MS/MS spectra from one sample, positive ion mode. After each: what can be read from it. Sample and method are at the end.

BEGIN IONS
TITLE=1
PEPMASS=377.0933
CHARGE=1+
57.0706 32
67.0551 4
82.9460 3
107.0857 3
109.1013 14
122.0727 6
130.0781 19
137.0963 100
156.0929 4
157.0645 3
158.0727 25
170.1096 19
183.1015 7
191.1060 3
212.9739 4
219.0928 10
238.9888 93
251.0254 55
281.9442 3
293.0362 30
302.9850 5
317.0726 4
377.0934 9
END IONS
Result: Small ions: 137.0963 C9H13O+, 109.1013 C8H13+. No formula scored well. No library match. RT 10.0 min.

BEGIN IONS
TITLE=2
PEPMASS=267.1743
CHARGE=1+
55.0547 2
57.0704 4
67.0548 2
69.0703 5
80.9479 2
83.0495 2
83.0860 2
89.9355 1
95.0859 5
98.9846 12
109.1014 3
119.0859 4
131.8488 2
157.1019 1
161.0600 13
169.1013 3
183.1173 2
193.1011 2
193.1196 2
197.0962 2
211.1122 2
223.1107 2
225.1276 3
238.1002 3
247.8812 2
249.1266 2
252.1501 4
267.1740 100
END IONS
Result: Tentative composition C19H23O+. This ion alone may not settle the call. RT 10.1 min.

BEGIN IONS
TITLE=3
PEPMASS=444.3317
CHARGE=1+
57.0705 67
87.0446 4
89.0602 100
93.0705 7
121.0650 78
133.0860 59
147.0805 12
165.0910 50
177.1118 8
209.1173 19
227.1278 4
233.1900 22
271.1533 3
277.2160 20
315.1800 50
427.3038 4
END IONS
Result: Likely CC(C)(C)CC(C)(C)c1ccc(OCCOCCOCCOCCOCCO)cc1 (C24H42O6, [M+NH4]+). Likely class: Benzene and substituted derivatives. Estimated probability 0.77. RT 10.1 min.
Ranked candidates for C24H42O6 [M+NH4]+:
- CC(C)(C)CC(C)(C)c1ccc(OCCOCCOCCOCCOCCO)cc1 (77%)
- none of these (23%)
Peaks:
- 57.0705 C4H9+ from *C(C)(C)C
- 87.0446 C4H7O2+
- 93.0705 C7H9+
- 121.0650 C8H9O+
- 147.0805 C10H11O+
- 165.0910 C10H13O2+
- 209.1173 C12H17O3+
- 227.1278 C12H19O4+
- 233.1900 C16H25O+ from *CCOc1ccc(C(C)(C)CC(C)(C)C)cc1
- 315.1800 C16H27O6+ from *c1ccc(OCCOCCOCCOCCOCCO)cc1

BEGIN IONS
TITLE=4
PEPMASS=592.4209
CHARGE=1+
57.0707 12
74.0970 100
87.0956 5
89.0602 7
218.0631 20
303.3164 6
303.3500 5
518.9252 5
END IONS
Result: Tentative composition C34H58NO7+. Estimated probability 0.73. RT 9.8 min.
Peaks:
- 57.0707 C4H9+
- 74.0970 C4H12N+

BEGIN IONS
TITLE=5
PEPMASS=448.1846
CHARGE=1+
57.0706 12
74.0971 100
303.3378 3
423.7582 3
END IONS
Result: Small ions: 74.0971 C4H12N+. Ranked ion formulas (unconfirmed): C16H34NO11S+, score 0.39. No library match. RT 10.0 min.

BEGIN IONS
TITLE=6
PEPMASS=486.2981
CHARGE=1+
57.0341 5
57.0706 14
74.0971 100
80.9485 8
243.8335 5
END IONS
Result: Small ions: 74.0971 C4H12N+, 57.0341 C3H5O+. Ranked ion formulas (unconfirmed): C25H45NO6P+, score 0.20. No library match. RT 10.1 min.

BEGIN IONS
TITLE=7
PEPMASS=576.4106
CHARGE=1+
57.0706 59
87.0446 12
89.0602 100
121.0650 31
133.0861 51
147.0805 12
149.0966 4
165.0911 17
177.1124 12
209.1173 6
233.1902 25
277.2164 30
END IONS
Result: [M+NH4]+ of C30H54O9; best candidate, uncertain: Anapoe-X-114, CC(C)(C)CC(C)(C)c1ccc(OCCOCCOCCOCCOCCOCCOCCOCCO)cc1. Estimated probability 0.54. RT 10.0 min.
Ranked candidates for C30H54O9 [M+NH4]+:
- Anapoe-X-114, CC(C)(C)CC(C)(C)c1ccc(OCCOCCOCCOCCOCCOCCOCCOCCO)cc1 (54%)
- CCCCCCCCc1ccc(OCCOCCOCCOCCOCCOCCOCCOCCO)cc1 (11%)
- none of these (35%)
Peaks:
- 57.0706 C4H9+
- 87.0446 C4H7O2+
- 89.0602 C4H9O2+
- 121.0650 C8H9O+
- 133.0861 C6H13O3+
- 147.0805 C10H11O+
- 149.0966 C10H13O+
- 165.0911 C10H13O2+
- 177.1124 C8H17O4+
- 209.1173 C12H17O3+
- 233.1902 C16H25O+
- 277.2164 C18H29O2+

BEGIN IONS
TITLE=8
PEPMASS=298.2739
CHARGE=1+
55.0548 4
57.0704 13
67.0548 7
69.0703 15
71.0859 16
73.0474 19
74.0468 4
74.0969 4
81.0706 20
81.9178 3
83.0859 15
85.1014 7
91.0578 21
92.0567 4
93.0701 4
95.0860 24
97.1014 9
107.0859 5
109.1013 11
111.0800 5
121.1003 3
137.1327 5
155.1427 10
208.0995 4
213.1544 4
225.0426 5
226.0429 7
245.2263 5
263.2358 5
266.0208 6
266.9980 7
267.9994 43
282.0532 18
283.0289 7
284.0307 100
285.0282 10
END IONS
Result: Composition C18H36NO2+; not identified further. This scan alone may not settle the call. Much of the strong signal is not assigned to this ion. RT 10.2 min.

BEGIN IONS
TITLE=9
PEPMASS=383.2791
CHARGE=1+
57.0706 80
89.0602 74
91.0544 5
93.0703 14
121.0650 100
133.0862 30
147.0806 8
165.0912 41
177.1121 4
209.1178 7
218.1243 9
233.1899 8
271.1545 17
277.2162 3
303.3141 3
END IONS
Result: Likely Triton X-45(n=4), CC(C)(C)CC(C)(C)c1ccc(OCCOCCOCCOCCO)cc1 (C22H38O5, [M+H]+). Likely class: Benzene and substituted derivatives. Estimated probability 0.77. RT 10.1 min.
Ranked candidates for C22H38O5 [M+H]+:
- Triton X-45(n=4), CC(C)(C)CC(C)(C)c1ccc(OCCOCCOCCOCCO)cc1 (77%)
- none of these (23%)
Peaks:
- 57.0706 C4H9+ from *C(C)(C)C
- 91.0544 C7H7+
- 93.0703 C7H9+
- 121.0650 C8H9O+
- 147.0806 C10H11O+
- 165.0912 C10H13O2+
- 209.1178 C12H17O3+
- 233.1899 C16H25O+ from *CCOc1ccc(C(C)(C)CC(C)(C)C)cc1
- 271.1545 C14H23O5+ from *c1ccc(OCCOCCOCCOCCO)cc1

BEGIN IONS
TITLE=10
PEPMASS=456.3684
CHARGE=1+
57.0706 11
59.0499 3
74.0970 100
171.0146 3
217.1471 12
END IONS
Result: Tentative composition C26H50NO5+. Estimated probability 0.58. RT 10.1 min.
Peaks:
- 57.0706 C4H9+
- 74.0970 C4H12N+
- 217.1471 C14H19NO+•

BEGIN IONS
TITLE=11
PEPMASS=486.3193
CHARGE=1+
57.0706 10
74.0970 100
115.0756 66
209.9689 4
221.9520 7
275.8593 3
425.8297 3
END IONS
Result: Small ions: 115.0756 C6H11O2+, 74.0970 C4H12N+. Ranked ion formulas (unconfirmed): C22H49NO8P+, score 0.34. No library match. RT 9.8 min.

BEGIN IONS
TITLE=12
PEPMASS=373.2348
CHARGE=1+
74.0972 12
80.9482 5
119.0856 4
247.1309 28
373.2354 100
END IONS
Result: Tentative composition C21H34NaO4+. Estimated probability 0.71. RT 9.9 min.
Peaks:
- 119.0856 C9H11+
- 247.1309 C13H20NaO3+
- 373.2354 C21H34NaO4+ precursor

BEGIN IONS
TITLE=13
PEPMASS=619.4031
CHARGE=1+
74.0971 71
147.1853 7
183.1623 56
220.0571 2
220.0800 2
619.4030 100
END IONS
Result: Composition C30H60NaO11+; not identified further. This ion alone may not settle the call. Much of the strong signal is not assigned to this ion. RT 10.2 min.

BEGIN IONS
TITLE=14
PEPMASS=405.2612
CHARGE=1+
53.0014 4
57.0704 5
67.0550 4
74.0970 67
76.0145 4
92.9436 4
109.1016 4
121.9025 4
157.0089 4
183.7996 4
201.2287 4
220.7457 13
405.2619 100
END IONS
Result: Composition C22H38NaO5+; not identified further. This ion alone may not settle the call. RT 10.2 min.

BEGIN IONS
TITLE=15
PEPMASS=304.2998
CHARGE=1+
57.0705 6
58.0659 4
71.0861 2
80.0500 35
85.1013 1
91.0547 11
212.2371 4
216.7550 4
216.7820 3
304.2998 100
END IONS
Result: [M]+ of C21H38N; a weak lead is Benzododecinium, CCCCCCCCCCCC[N+](C)(C)Cc1ccccc1 or something close to it. Estimated probability 0.69. RT 10.3 min.
Ranked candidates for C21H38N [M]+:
- Benzododecinium, CCCCCCCCCCCC[N+](C)(C)Cc1ccccc1 (69%)
- Cetylpyridinium, CCCCCCCCCCCCCCCC[n+]1ccccc1 (6%)
- none of these (25%)
Peaks:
- 57.0705 C4H9+
- 58.0659 C3H8N+
- 71.0861 C5H11+
- 80.0500 C5H6N+
- 85.1013 C6H13+
- 91.0547 C7H7+
- 212.2371 C14H30N+ (C7H8 lost)
- 304.2998 C21H38N+ precursor

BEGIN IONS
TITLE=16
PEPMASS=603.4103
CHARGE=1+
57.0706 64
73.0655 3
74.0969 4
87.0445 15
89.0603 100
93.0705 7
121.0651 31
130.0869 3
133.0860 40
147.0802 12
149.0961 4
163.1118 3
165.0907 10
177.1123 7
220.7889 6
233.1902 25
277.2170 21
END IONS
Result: [M+H]+ of C32H58O10; best candidate, uncertain: Igepal CA, CC(C)(C)CC(C)(C)c1ccc(OCCOCCOCCOCCOCCOCCOCCOCCOCCO)cc1. Likely class: Benzene and substituted derivatives. Estimated probability 0.58. RT 10.0 min.
Ranked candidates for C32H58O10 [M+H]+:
- Igepal CA, CC(C)(C)CC(C)(C)c1ccc(OCCOCCOCCOCCOCCOCCOCCOCCOCCO)cc1 (58%)
- none of these (42%)
Peaks:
- 57.0706 C4H9+
- 87.0445 C4H7O2+
- 89.0603 C4H9O2+
- 93.0705 C7H9+
- 121.0651 C8H9O+
- 133.0860 C6H13O3+
- 147.0802 C10H11O+
- 165.0907 C10H13O2+
- 177.1123 C8H17O4+
- 233.1902 C16H25O+
- 277.2170 C18H29O2+

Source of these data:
Source given for the study: environmental samples
Mass spectrometer: Q Exactive HF
Study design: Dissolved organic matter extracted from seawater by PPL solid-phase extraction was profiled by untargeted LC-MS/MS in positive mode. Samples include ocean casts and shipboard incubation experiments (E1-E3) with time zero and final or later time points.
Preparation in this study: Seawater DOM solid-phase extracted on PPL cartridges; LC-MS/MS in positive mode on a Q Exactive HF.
Method: LC-MS/MS positive mode, Q Exactive HF
Material: seawater dissolved organic matter
Setting: incubation experiment E3
Extract: PPL solid-phase extraction
Study: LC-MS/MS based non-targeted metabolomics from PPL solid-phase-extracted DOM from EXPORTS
